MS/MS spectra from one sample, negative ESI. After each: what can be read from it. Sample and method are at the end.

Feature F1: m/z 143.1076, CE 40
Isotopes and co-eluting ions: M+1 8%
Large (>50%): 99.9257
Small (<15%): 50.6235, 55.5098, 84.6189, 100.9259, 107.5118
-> C8H15O2-; most likely C8H16O2 as [M-H]-. No structure assigned. Much of the strong signal is not assigned to this ion. tR 25.2 min.

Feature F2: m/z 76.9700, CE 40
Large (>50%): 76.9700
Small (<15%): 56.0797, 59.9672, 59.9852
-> Reads as inorganic or metal-containing ion. Confidence 0.80. tR 25.1 min.

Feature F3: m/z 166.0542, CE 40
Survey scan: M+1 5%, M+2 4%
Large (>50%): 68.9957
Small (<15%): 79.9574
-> Best ion formula, uncertain: C5H12NO3S-. A better scan would help confirm this. Much of the strong signal is not assigned to this ion. tR 25.1 min.

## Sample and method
Instrument: Thermo Q Exactive HF-X Orbitrap
Sample metadata: method: data-dependent MS/MS, negative mode; run type: pooled QC; material: Brain; chromatography: HILIC; SeQuant ZIC- pHILIC (150 x 2.1mm,5um)
Dataset: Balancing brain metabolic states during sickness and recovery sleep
